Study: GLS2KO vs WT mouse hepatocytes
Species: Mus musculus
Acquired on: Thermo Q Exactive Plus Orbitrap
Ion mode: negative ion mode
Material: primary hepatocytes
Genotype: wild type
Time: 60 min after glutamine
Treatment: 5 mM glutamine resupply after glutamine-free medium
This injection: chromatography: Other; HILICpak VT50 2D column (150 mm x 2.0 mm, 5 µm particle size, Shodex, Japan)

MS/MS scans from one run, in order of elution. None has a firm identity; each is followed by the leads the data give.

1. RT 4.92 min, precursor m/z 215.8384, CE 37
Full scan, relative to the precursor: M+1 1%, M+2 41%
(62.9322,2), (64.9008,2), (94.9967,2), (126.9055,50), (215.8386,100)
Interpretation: Likely inorganic or metal-containing ion.

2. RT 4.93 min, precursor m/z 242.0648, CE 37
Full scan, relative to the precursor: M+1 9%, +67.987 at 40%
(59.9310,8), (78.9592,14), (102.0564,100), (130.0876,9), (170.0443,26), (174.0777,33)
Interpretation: Likely formula C7H13NO4 ([M-H+HCOONa]-, ion C8H13NNaO6-). Class: Carboxylic acids and derivatives. This ion alone may not settle the call.
Annotated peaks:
102.0564 = C4H8NO2- (loss of C4H5NaO4)
130.0876 = C6H12NO2- (loss of C2HNaO4)
170.0443 = C5H9NNaO4- (loss of C3H4O2)
174.0777 = C7H12NO4- (loss of CHNaO2)

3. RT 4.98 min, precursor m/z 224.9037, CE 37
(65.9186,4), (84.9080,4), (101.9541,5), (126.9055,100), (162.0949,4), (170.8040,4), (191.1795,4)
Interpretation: Likely inorganic or metal-containing ion. The spectrum may be mixed.

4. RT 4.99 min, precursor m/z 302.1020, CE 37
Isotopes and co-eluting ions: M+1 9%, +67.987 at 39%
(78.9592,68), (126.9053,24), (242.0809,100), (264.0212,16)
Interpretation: Ion formula probably C9H21NO8P-.
Annotated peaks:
78.9592 = O3P-
242.0809 = C7H17NO6P- (loss of C2H4O2)

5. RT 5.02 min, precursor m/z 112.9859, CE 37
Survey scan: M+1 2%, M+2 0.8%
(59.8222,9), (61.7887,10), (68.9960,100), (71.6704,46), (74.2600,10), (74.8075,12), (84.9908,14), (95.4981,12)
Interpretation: The ion is C2F3O2-. May be an in-source fragment.
Annotated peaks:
68.9960 = CF3- (loss of CO2)
84.9908 = CF3O- (loss of CO)

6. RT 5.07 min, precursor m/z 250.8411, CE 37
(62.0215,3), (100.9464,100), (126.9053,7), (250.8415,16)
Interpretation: Likely inorganic or metal-containing ion.

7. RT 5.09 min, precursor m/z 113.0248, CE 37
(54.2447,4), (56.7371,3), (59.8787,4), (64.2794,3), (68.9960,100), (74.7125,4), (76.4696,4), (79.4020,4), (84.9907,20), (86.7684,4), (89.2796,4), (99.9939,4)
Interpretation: The ion is C5H5O3-. A better scan would help confirm this. Much of the strong signal is not assigned to this ion. The spectrum may be mixed.

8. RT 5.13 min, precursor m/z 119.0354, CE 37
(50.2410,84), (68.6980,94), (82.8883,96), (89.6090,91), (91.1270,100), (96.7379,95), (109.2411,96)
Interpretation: The ion is C4H7O4-. A better scan would help confirm this. Much of the strong signal is not assigned to this ion.
